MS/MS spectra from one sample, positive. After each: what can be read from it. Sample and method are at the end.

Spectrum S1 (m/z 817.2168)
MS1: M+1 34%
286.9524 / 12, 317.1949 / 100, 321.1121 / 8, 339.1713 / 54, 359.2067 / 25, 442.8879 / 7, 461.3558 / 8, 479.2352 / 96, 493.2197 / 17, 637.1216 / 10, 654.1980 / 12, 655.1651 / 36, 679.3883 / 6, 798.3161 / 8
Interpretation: Ion formula probably C38H41O20+. A better scan would help confirm this. It comes off at 44.7 min. Collision energy 35.
Peak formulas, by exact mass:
- m/z 655.1651 C32H31O15+ (C6H10O5 lost)
- m/z 637.1216 C31H25O15+ (C7H16O5 lost)
- m/z 359.2067 C18H31O7+
- m/z 321.1121 C20H17O4+
- m/z 317.1949 C16H29O6+
- m/z 286.9524 C5H3O14+

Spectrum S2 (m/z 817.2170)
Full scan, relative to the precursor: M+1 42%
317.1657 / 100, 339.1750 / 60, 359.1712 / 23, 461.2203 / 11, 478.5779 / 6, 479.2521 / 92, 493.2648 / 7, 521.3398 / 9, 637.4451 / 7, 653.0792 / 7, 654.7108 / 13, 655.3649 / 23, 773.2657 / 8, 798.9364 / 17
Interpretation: Ion formula probably C38H41O20+. A better scan would help confirm this. Much of the strong signal is not assigned to this ion. It comes off at 44.8 min. Collision energy 35.

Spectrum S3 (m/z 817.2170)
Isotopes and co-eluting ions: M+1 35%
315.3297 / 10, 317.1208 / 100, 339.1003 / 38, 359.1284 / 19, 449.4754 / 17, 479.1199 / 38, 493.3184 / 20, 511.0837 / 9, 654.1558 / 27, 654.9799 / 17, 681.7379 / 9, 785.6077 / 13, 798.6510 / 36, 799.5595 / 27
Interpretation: Ion formula probably C38H41O20+. A better scan would help confirm this. It comes off at 44.8 min. Collision energy 35.

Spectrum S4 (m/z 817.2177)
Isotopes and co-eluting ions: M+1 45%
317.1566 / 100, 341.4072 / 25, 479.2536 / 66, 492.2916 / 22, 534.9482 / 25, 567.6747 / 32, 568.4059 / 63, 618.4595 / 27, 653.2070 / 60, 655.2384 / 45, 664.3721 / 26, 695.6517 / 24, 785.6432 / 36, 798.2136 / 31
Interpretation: Ion formula probably C38H41O20+. A better scan would help confirm this. Much of the strong signal is not assigned to this ion. It comes off at 44.8 min. Collision energy 35.

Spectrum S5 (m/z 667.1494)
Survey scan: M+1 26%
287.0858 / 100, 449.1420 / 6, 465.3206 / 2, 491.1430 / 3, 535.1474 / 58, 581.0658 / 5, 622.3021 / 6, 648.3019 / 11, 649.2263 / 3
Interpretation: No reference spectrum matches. Candidate ion formulas, none certain: C23H32N4O17P+ 0.24; C21H37N2O18P2+ 0.15. It comes off at 45.1 min. Collision energy 35.

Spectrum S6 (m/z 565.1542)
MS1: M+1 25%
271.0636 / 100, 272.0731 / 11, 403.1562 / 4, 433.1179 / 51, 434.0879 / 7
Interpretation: The ion is C26H29O14+. It comes off at 45.2 min. Collision energy 35.

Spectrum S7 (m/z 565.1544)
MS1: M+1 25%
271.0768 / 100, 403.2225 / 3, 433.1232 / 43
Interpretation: Ion formula probably C26H29O14+. It comes off at 45.2 min. Collision energy 35.

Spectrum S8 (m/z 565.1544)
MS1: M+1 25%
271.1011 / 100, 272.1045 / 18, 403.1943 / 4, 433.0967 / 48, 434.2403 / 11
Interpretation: Ion formula probably C26H29O14+. A better scan would help confirm this. It comes off at 45.2 min. Collision energy 35.

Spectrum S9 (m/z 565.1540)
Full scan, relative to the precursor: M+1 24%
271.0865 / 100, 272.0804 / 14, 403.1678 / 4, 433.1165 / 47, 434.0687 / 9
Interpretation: Ion formula probably C26H29O14+. A better scan would help confirm this. Much of the strong signal is not assigned to this ion. It comes off at 45.2 min. Collision energy 35.

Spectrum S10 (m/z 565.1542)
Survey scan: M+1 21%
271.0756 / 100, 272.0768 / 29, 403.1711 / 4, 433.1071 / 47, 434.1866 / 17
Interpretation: Ion formula probably C26H29O14+. A better scan would help confirm this. It comes off at 45.3 min. Collision energy 35.
Possible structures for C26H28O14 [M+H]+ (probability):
- Apiin, O=c1cc(-c2ccc(O)cc2)oc2cc(OC3OC(CO)C(O)C(O)C3OC3OCC(O)(CO)C3O)cc(O)c12 21%
- not listed 79%
Peak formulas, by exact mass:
- m/z 271.0756 C19H11O2+

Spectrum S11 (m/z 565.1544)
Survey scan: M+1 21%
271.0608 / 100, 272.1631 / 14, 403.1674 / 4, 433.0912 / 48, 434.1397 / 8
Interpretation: Ion formula probably C26H29O14+. It comes off at 45.3 min. Collision energy 35.
Possible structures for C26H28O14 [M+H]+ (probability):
- Apiin, O=c1cc(-c2ccc(O)cc2)oc2cc(OC3OC(CO)C(O)C(O)C3OC3OCC(O)(CO)C3O)cc(O)c12 26%
- not listed 74%
Peak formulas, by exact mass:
- m/z 433.0912 C24H17O8+ (C2H12O6 lost)
- m/z 271.0608 C15H11O5+

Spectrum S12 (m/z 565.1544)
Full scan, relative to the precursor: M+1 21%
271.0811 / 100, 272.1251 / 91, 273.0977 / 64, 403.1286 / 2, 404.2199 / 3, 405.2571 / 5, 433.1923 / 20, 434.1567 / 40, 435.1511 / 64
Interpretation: Ion formula probably C26H29O14+. A better scan would help confirm this. It comes off at 45.3 min. Collision energy 35.
Possible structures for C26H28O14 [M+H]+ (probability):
- Apiin, O=c1cc(-c2ccc(O)cc2)oc2cc(OC3OC(CO)C(O)C(O)C3OC3OCC(O)(CO)C3O)cc(O)c12 21%
- not listed 79%
Peak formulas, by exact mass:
- m/z 434.1567 C22H26O9+•
- m/z 273.0977 C12H17O7+
- m/z 272.1251 C13H20O6+•
- m/z 271.0811 C12H15O7+

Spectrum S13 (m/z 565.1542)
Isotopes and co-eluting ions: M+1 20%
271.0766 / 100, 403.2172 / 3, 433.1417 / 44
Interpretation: Ion formula probably C26H29O14+. It comes off at 45.3 min. Collision energy 35.
Possible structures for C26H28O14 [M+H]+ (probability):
- CC(=O)OCC1OC(OC2=CC(=O)c3c(O)c(C)c(C)c(O)c3C2=O)C(OC(C)=O)C(OC(C)=O)C1OC(C)=O 18%
- not listed 82%
Peak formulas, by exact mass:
- m/z 271.0766 C19H11O2+

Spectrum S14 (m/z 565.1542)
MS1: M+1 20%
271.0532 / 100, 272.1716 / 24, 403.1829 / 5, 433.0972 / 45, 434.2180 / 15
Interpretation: Ion formula probably C26H29O14+. A better scan would help confirm this. It comes off at 45.3 min. Collision energy 35.
Possible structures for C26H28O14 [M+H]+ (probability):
- Apiin, O=c1cc(-c2ccc(O)cc2)oc2cc(OC3OC(CO)C(O)C(O)C3OC3OCC(O)(CO)C3O)cc(O)c12 21%
- not listed 79%
Peak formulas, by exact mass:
- m/z 433.0972 C17H21O13+ (C9H8O lost)

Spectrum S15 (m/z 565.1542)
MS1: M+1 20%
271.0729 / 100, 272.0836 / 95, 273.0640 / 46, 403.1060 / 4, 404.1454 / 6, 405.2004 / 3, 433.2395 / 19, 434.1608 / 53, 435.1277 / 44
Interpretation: Ion formula probably C26H29O14+. A better scan would help confirm this. It comes off at 45.3 min. Collision energy 35.

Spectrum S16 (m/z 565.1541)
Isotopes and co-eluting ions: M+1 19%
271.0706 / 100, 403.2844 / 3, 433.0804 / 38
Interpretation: Ion formula probably C26H29O14+. A better scan would help confirm this. Much of the strong signal is not assigned to this ion. It comes off at 45.4 min. Collision energy 35.

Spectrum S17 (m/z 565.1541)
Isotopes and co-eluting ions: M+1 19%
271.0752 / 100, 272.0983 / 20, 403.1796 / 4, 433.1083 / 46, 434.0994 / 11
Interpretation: Ion formula probably C26H29O14+. A better scan would help confirm this. It comes off at 45.4 min. Collision energy 35.
Possible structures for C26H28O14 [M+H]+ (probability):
- Apiin, O=c1cc(-c2ccc(O)cc2)oc2cc(OC3OC(CO)C(O)C(O)C3OC3OCC(O)(CO)C3O)cc(O)c12 21%
- not listed 79%
Peak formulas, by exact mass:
- m/z 434.0994 C24H18O8+•
- m/z 271.0752 C19H11O2+

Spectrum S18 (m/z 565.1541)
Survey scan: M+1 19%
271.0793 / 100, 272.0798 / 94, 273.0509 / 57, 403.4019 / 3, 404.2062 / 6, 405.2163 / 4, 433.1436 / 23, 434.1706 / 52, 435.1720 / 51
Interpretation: Ion formula probably C26H29O14+. A better scan would help confirm this. Much of the strong signal is not assigned to this ion. It comes off at 45.4 min. Collision energy 35.

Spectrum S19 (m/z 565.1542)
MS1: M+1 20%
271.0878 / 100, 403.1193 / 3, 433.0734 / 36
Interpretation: Ion formula probably C26H29O14+. A better scan would help confirm this. Much of the strong signal is not assigned to this ion. It comes off at 45.4 min. Collision energy 35.

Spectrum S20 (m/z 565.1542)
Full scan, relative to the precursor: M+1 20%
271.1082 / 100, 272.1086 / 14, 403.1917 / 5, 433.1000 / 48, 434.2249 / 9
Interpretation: Ion formula probably C26H29O14+. A better scan would help confirm this. Much of the strong signal is not assigned to this ion. It comes off at 45.4 min. Collision energy 35.

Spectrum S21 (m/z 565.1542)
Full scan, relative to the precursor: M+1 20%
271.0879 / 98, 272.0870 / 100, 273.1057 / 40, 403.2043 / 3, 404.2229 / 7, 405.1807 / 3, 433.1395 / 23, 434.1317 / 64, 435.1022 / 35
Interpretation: Ion formula probably C26H29O14+. A better scan would help confirm this. Much of the strong signal is not assigned to this ion. It comes off at 45.4 min. Collision energy 35.

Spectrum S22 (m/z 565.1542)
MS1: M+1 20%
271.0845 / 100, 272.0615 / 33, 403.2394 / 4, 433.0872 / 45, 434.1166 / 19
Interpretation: Ion formula probably C26H29O14+. A better scan would help confirm this. Much of the strong signal is not assigned to this ion. It comes off at 45.4 min. Collision energy 35.

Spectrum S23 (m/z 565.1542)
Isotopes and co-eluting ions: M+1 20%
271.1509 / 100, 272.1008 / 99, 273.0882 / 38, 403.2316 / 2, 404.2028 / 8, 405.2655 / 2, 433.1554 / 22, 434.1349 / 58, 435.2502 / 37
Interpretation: Ion formula probably C26H29O14+. A better scan would help confirm this. Much of the strong signal is not assigned to this ion. It comes off at 45.4 min. Collision energy 35.

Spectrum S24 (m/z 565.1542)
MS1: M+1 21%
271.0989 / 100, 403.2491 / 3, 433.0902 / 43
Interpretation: Ion formula probably C26H29O14+. A better scan would help confirm this. It comes off at 45.4 min. Collision energy 35.

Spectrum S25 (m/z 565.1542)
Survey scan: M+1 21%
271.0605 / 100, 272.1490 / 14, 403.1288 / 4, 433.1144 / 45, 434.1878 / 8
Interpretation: Ion formula probably C26H29O14+. It comes off at 45.4 min. Collision energy 35.
Possible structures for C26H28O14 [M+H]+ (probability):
- Apiin, O=c1cc(-c2ccc(O)cc2)oc2cc(OC3OC(CO)C(O)C(O)C3OC3OCC(O)(CO)C3O)cc(O)c12 26%
- not listed 74%
Peak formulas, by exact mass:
- m/z 433.1144 C21H21O10+ (C5H8O4 lost)
- m/z 271.0605 C15H11O5+

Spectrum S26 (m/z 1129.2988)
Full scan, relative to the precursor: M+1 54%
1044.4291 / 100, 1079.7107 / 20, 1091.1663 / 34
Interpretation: Ion formula probably C52H57O28+. Another ion of the same compound would help confirm this. Much of the strong signal is not assigned to this ion. It comes off at 45.4 min. Collision energy 35.

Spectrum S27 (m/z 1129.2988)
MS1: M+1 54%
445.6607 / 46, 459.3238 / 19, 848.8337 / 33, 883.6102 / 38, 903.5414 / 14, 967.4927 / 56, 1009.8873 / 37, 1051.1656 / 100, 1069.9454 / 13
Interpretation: Ion formula probably C52H57O28+. Another ion of the same compound would help confirm this. Much of the strong signal is not assigned to this ion. It comes off at 45.5 min. Collision energy 35.

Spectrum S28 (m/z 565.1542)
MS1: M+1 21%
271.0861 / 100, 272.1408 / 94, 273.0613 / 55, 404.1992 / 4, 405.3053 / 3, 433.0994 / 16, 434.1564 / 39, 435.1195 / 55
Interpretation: Ion formula probably C26H29O14+. A better scan would help confirm this. It comes off at 45.5 min. Collision energy 35.
Possible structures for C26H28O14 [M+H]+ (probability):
- Apiin, O=c1cc(-c2ccc(O)cc2)oc2cc(OC3OC(CO)C(O)C(O)C3OC3OCC(O)(CO)C3O)cc(O)c12 21%
- not listed 79%
Peak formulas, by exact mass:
- m/z 434.1564 C22H26O9+•
- m/z 433.0994 C17H21O13+ (C9H8O lost)
- m/z 273.0613 C11H13O8+
- m/z 272.1408 C17H20O3+•

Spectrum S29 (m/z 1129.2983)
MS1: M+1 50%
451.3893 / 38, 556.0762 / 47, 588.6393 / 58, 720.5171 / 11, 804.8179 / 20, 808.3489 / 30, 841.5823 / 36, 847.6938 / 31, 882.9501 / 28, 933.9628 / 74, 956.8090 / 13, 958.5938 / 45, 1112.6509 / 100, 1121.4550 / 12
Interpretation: Ion formula probably C52H57O28+. Another ion of the same compound would help confirm this. Much of the strong signal is not assigned to this ion. It comes off at 45.5 min. Collision energy 35.

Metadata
Listed for the study as a whole: Petroselinum crispum, blank sample
Mass spectrometer: LTQ-FT (Thermo Fisher Scientific)
This injection: treatment: cultivation shelf grown; organism: Petroselinum crispum; tissue: shoot; cultivar: Paramount
Study: LC-MS analysis of parsley
